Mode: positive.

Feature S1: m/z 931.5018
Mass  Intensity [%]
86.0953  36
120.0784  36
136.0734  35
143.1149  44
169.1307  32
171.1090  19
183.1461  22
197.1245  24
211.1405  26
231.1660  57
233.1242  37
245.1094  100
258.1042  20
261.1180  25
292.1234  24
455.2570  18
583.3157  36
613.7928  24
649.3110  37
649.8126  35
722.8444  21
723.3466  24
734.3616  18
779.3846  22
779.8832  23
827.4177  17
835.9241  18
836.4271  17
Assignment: Low-mass fragments fit 86.0953 C5H12N+. Commonly read as 86.0953 (leucine or isoleucine immonium), though other structures fit. It comes off at 5.3 min.

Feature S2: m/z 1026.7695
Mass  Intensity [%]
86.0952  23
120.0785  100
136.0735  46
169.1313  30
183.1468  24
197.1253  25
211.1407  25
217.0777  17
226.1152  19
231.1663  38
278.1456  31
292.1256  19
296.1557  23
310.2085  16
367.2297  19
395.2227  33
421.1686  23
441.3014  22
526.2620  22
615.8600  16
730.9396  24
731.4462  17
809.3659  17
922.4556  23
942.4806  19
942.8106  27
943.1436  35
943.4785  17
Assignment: Low-mass fragments fit 86.0952 C5H12N+. Commonly read as 86.0952 (leucine or isoleucine immonium), though other structures fit. It comes off at 5.4 min.

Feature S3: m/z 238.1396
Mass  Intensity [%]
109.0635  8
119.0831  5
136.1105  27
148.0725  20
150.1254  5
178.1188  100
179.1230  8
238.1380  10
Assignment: Neutral losses: C2H4O2 to 178.1188. Formula candidates: C8H20N3O5+, score 0.13. It comes off at 5.5 min.

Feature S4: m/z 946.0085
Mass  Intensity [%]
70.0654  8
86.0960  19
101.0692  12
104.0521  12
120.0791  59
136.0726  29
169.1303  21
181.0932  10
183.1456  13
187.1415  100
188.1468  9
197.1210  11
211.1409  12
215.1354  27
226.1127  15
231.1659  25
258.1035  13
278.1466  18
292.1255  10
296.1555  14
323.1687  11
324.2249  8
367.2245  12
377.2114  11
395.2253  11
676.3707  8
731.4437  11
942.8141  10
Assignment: Low-mass fragments fit 86.0960 C5H12N+, 70.0654 C4H8N+. Commonly read as 86.0960 (leucine or isoleucine immonium), though other structures fit. It comes off at 5.6 min.

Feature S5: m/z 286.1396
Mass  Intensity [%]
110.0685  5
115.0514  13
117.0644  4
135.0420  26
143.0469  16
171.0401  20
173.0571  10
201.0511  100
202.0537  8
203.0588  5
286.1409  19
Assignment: Formula candidates: C12H20N3O5+, score 0.43. It comes off at 6.0 min.

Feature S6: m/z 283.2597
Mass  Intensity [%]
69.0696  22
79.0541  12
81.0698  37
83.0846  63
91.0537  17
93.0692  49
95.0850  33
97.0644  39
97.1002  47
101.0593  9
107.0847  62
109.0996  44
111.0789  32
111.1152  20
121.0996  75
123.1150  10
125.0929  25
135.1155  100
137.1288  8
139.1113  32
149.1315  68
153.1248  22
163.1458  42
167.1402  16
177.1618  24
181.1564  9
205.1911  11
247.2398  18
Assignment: Low-mass fragments fit 83.0846 C6H11+, 81.0698 C6H9+, 79.0541 C6H7+, 69.0696 C5H9+. It comes off at 7.7 min.

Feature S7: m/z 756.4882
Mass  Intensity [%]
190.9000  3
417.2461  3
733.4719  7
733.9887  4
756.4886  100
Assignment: Ion formula probably C40H70NO12+. It comes off at 10.3 min.

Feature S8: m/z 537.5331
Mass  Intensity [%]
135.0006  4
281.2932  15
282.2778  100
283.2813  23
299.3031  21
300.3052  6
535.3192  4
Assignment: [M+H]+ of C34H68N2O2; a weak lead is N-[2-(hexadecanoylamino)ethyl]hexadecanamide, CCCCCCCCCCCCCCCC(=O)NCCNC(=O)CCCCCCCCCCCCCCC or something close to it. A better scan would help confirm this. Confidence 0.61. It comes off at 12.0 min.
Ranked candidates for C34H68N2O2 [M+H]+: 0.61 N-[2-(hexadecanoylamino)ethyl]hexadecanamide, CCCCCCCCCCCCCCCC(=O)NCCNC(=O)CCCCCCCCCCCCCCC | 0.39 something else
Fragment ions: 282.2778: C18H36NO+ | 281.2932: C18H37N2+

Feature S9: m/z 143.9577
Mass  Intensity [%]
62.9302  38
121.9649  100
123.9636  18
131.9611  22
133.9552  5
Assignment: Likely inorganic or metal-containing ion. Confidence 0.80. It comes off at 12.4 min.

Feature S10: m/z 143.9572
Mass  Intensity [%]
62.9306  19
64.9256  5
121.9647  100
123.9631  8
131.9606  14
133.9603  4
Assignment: Likely inorganic or metal-containing ion. Confidence 0.80. It comes off at 12.4 min.

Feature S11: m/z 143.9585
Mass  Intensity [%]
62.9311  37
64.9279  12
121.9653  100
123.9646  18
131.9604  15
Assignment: Likely inorganic or metal-containing ion. Confidence 0.80. It comes off at 12.5 min.

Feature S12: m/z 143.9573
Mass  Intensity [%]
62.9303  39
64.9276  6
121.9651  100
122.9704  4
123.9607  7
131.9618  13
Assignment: Likely inorganic or metal-containing ion. Confidence 0.80. It comes off at 12.6 min.

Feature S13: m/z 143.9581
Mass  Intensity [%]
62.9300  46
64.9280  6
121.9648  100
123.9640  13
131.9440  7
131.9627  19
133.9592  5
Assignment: Likely inorganic or metal-containing ion. Confidence 0.80. It comes off at 12.6 min.

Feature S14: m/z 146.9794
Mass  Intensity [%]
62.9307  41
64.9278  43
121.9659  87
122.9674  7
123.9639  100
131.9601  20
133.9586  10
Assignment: Likely inorganic or metal-containing ion. Confidence 0.80. It comes off at 13.1 min.

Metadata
Source given for the study: food metagenome
Instrument: maXis
Study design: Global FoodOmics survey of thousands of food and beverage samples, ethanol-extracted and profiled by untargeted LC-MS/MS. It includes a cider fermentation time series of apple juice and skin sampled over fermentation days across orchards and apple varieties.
Extract: ethanol-water
Material: food
Method: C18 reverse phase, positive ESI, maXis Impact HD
Study: GFOP - Food - Plate1-26;28
